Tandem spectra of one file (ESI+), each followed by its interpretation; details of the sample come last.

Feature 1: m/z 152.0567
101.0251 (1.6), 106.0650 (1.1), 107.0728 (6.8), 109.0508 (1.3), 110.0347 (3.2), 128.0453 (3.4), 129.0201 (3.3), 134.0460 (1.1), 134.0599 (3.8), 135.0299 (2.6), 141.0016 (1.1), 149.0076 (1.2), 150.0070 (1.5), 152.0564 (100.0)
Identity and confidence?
Tentative composition C5H6N5O+. tR 26 s.

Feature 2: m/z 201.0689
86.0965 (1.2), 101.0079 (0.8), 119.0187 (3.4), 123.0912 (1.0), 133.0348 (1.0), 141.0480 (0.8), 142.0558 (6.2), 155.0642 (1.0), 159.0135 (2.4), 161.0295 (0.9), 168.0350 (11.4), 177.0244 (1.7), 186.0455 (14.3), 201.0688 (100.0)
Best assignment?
Ion C8H13N2O2S+, likely [M+H]+ of C8H12N2O2S; structure open. (p = 0.88). tR 27 s.
Peak assignments: 201.0688 = C8H13N2O2S+ precursor; 186.0455 = C7H10N2O2S+•; 168.0350 = C7H8N2OS+•; 155.0642 = C7H11N2S+ (CH2O2 lost); 141.0480 = C6H9N2S+ (C2H4O2 lost); 123.0912 = C7H11N2+ (CH2O2S lost); 86.0965 = C5H12N+

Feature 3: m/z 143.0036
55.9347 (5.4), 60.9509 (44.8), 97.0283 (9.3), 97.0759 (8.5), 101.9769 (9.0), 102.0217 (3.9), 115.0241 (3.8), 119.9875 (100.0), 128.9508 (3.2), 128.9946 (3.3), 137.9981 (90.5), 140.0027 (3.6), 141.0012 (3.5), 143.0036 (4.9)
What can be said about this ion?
By mass alone: 97.0283 C5H5O2+. tR 27 s.

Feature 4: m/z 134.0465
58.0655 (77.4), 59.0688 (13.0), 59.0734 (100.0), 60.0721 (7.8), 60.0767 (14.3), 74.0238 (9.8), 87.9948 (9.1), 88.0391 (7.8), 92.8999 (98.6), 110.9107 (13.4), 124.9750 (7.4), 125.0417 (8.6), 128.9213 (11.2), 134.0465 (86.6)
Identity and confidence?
Tentative composition C5H4N5+. Another ion of the same compound would help confirm this. tR 27 s.

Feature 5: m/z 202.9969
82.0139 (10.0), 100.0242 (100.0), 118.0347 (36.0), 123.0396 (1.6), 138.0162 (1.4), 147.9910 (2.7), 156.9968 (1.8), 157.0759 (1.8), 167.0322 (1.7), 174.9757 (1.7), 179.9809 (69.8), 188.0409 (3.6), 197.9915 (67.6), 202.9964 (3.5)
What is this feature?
Likely magnesium adduct ion: MgC4H7N2O4S+. (p = 0.50). tR 27 s.

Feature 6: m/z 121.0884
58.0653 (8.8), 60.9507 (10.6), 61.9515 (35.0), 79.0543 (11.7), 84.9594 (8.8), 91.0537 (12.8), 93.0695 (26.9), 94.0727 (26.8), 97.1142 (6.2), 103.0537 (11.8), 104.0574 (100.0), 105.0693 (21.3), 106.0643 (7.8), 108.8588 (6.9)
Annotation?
By mass alone: 105.0693 C8H9+, 93.0695 C7H9+, 91.0537 C7H7+, 79.0543 C6H7+. tR 28 s.

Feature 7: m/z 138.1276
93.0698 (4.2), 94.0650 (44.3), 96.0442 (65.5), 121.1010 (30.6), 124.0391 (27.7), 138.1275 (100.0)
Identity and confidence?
Composition C9H16N+; not identified further. tR 30 s.

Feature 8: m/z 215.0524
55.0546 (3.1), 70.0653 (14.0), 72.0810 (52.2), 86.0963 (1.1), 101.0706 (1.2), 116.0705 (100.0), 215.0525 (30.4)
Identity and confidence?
Unassigned. tR 30 s.

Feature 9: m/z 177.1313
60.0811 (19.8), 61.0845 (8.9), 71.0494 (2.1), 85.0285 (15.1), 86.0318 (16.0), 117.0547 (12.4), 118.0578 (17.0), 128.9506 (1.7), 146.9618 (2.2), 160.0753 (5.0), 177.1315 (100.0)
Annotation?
Composition C8H18NO3+; not identified further. The selected precursor is its M+1 isotope peak. (p = 0.98). tR 32 s.

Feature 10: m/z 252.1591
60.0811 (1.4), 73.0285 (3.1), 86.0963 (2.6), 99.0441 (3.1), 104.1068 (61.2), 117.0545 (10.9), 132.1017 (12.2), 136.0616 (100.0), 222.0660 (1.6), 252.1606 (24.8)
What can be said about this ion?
Ion C14H22NO3+, likely [M]+ of C14H22NO3; structure open. tR 33 s.

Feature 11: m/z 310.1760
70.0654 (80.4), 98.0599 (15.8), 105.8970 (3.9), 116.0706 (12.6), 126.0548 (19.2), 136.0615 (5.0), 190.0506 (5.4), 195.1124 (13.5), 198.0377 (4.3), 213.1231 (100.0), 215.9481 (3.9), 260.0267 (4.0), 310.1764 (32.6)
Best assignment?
Likely Pro-Pro-Pro, O=C(O)C1CCCN1C(=O)C1CCCN1C(=O)C1CCCN1 or a close isomer (C15H23N3O4, [M+H]+). Class: Polypeptides. (p = 0.78). tR 33 s.
Chance of each structure for C15H23N3O4 [M+H]+: Pro-Pro-Pro, O=C(O)C1CCCN1C(=O)C1CCCN1C(=O)C1CCCN1, p=78%; not listed, p=22%
Peak assignments: 310.1764 = C15H24N3O4+ precursor; 213.1231 = C10H17N2O3+ (C5H7NO lost); 195.1124 = C10H15N2O2+; 126.0548 = C6H8NO2+; 116.0706 = C5H10NO2+; 98.0599 = C5H8NO+; 70.0654 = C4H8N+

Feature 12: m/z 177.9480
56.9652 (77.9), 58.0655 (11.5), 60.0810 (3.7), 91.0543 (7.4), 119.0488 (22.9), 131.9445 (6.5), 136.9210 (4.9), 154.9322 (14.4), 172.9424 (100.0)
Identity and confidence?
Reads as inorganic or metal-containing ion. (p = 0.80). tR 34 s.

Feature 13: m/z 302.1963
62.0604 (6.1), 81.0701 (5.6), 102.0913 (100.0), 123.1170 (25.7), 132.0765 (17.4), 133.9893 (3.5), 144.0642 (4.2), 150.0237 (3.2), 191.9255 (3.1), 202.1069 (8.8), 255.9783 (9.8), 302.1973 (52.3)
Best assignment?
[M+H]+ of C15H27NO5; best candidate, uncertain: CC1(C)CC(OC(=O)CCC(=O)O)CC(C)(C)N1CCO. (p = 0.51). tR 35 s.
Chance of each structure for C15H27NO5 [M+H]+: CC1(C)CC(OC(=O)CCC(=O)O)CC(C)(C)N1CCO, p=51%; not listed, p=49%
Peak assignments: 302.1973 = C15H28NO5+ precursor; 202.1069 = C9H16NO4+; 123.1170 = C9H15+; 102.0913 = C5H12NO+; 81.0701 = C6H9+; 62.0604 = C2H8NO+

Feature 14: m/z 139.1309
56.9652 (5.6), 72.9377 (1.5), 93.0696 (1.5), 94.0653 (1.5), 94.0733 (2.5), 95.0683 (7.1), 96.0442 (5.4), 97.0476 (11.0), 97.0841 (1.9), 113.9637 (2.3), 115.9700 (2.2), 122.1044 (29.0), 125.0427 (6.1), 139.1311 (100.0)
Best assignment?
Composition C9H16N+; not identified further. The selected precursor is its M+1 isotope peak. tR 35 s.

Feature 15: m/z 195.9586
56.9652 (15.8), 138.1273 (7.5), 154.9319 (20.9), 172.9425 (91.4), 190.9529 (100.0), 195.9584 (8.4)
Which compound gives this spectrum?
Reads as inorganic or metal-containing ion. (p = 0.80). tR 36 s.

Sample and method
Source given for the study: environmental samples
Instrument: Q Exactive
Study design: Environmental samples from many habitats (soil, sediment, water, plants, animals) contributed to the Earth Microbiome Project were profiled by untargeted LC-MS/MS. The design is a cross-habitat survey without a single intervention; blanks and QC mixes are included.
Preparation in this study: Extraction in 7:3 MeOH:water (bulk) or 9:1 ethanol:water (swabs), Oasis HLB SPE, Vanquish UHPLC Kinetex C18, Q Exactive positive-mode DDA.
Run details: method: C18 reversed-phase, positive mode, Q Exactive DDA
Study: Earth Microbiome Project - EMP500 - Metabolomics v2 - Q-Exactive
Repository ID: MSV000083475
